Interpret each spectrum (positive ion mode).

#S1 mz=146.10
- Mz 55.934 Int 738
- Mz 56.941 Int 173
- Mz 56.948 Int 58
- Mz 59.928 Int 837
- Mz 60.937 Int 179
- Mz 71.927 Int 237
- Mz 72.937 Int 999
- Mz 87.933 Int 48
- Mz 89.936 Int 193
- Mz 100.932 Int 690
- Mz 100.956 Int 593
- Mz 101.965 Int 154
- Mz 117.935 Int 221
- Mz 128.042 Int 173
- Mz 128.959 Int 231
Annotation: Likely inorganic or metal-containing ion. (p = 0.80). Observed at 317 s.

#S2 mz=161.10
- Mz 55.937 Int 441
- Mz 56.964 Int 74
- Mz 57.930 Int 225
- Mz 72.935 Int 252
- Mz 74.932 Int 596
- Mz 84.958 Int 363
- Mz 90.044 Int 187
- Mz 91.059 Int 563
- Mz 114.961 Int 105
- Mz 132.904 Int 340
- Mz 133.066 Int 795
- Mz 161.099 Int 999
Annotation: Likely inorganic or metal-containing ion. A better scan would help confirm this. (p = 0.78). Observed at 317 s.

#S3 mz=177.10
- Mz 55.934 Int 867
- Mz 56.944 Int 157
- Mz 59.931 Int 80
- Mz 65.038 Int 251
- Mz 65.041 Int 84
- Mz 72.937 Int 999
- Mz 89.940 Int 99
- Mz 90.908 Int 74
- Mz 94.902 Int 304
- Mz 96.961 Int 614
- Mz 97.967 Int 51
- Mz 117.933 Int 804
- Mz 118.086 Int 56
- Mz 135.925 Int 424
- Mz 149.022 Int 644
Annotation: Likely inorganic or metal-containing ion. (p = 0.80). Observed at 317 s.

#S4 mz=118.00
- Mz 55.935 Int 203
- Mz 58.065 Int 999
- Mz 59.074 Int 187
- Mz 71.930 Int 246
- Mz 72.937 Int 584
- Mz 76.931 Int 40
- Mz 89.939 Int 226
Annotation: Likely inorganic or metal-containing ion. (p = 0.80). Observed at 318 s.

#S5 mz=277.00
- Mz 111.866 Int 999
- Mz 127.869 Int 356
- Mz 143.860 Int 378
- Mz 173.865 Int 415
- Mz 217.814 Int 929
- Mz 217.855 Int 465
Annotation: Likely inorganic or metal-containing ion. (p = 0.80). Observed at 318 s.

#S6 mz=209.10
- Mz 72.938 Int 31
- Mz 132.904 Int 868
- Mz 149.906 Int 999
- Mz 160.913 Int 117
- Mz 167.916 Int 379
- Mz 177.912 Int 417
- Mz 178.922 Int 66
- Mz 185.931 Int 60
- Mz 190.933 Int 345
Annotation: Likely inorganic or metal-containing ion. (p = 0.80). Observed at 318 s.

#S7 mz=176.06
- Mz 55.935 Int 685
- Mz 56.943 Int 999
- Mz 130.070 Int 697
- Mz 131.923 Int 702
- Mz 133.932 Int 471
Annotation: Likely inorganic or metal-containing ion. A better scan would help confirm this. (p = 0.78). Observed at 319 s.

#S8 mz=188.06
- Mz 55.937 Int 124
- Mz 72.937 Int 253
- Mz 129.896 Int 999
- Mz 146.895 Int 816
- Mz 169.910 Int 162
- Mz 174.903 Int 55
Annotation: Likely inorganic or metal-containing ion. (p = 0.80) The spectrum may be mixed. Observed at 319 s.

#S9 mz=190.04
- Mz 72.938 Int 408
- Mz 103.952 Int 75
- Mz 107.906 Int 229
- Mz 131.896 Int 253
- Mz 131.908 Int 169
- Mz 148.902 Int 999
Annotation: Likely inorganic or metal-containing ion. (p = 0.80). Observed at 319 s.

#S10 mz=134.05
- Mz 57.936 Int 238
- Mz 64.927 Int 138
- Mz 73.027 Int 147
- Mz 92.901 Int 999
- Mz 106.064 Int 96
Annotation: Likely inorganic or metal-containing ion. A better scan would help confirm this. (p = 0.78). Observed at 319 s.

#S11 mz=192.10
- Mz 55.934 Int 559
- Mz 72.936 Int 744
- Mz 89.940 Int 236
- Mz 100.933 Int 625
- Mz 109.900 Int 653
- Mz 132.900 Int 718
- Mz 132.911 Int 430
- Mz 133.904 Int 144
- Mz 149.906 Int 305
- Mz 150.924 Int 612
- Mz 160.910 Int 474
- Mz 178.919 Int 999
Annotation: Likely inorganic or metal-containing ion. A better scan would help confirm this. (p = 0.78). Observed at 320 s.

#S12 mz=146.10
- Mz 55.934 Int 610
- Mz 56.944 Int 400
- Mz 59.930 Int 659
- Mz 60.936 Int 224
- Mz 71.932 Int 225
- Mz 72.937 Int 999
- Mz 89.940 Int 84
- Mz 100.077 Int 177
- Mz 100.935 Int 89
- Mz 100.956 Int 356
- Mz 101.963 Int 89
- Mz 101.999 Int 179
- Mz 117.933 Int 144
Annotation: Likely inorganic or metal-containing ion. (p = 0.80). Observed at 320 s.

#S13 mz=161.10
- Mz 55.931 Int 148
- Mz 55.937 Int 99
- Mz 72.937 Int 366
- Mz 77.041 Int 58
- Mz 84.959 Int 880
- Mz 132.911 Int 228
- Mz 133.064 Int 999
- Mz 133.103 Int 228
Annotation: Likely inorganic or metal-containing ion. A better scan would help confirm this. (p = 0.78). Observed at 320 s.

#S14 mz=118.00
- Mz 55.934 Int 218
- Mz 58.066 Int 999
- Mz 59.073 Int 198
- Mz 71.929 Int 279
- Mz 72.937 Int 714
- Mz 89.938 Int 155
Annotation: Likely inorganic or metal-containing ion. (p = 0.80). Observed at 320 s.

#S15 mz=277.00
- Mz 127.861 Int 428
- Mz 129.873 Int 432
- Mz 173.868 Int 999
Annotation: Likely inorganic or metal-containing ion. A better scan would help confirm this. (p = 0.78). Observed at 320 s.

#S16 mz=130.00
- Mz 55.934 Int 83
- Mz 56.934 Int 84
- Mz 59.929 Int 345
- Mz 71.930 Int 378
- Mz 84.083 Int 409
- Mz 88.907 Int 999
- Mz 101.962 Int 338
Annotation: Likely inorganic or metal-containing ion. (p = 0.80). Observed at 320 s.

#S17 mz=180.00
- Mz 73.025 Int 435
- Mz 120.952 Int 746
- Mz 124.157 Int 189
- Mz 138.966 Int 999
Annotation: Likely inorganic or metal-containing ion. A better scan would help confirm this. (p = 0.78). Observed at 321 s.

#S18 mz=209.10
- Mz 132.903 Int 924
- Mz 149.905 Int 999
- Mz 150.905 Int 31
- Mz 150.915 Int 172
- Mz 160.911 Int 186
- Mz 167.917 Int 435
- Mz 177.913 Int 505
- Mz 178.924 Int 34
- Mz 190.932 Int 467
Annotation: Likely inorganic or metal-containing ion. (p = 0.80). Observed at 321 s.

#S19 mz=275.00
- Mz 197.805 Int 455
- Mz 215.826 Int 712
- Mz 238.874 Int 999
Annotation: Likely inorganic or metal-containing ion. A better scan would help confirm this. (p = 0.78). Observed at 321 s.

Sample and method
Acquired on: ABI Sciex 5600 TripleTOF
Run type: standard
Run details: chromatography: Reversed phase; ACQUITY UPLC BEH C18 (100 x 2.1mm,1.7um); material: Blood (serum)
Study: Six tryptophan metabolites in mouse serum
